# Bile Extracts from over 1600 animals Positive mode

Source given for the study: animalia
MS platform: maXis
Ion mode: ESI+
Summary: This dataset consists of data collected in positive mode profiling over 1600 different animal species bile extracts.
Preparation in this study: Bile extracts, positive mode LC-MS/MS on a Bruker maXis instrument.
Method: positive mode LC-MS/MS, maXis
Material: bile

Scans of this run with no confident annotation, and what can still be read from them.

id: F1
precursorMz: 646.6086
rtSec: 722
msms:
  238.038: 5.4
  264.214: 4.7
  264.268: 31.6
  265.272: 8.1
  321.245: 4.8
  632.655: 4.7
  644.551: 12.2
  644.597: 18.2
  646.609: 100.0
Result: Probably Cer 42:3;O2, C42H79NO3, as [M+H]+.

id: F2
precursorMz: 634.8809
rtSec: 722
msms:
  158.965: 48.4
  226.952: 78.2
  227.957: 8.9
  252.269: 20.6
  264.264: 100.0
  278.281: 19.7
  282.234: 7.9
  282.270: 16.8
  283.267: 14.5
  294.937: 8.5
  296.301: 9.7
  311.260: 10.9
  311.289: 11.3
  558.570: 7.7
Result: Likely inorganic or metal-containing ion. This scan alone may not settle the call. (p = 0.75)

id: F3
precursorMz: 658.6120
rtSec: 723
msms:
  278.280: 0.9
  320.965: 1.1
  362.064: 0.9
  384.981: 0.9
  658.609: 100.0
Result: Ion formula probably C43H80NO3+. This scan alone may not settle the call.

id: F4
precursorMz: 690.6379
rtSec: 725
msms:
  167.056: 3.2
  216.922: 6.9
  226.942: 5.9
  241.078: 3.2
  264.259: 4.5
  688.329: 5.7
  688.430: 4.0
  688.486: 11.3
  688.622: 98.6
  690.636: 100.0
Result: Candidate ion formulas, none certain: C44H84NO4+, score 0.10.

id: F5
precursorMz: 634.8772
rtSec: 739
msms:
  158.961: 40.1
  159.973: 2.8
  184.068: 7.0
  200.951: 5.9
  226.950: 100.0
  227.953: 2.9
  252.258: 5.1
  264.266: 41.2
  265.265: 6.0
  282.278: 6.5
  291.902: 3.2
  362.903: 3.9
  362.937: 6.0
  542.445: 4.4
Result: Likely inorganic or metal-containing ion. This scan alone may not settle the call. (p = 0.78)

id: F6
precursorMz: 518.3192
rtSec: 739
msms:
  104.108: 36.8  # C5H14NO+
  146.980: 52.0
  158.959: 9.0
  184.072: 26.8
  209.128: 9.1
  227.126: 9.0
  227.146: 12.9
  313.227: 10.0
  313.274: 59.7  # C19H37O3+
  457.222: 14.8
  459.158: 11.1
  459.246: 100.0  # C21H41NaO7P+ (loss of C3H9N)
  460.249: 31.1
  462.263: 9.1
Result: Tentatively the lipid LPC 16:0 (C24H50NO7P, [M+Na]+). (p = 0.59)
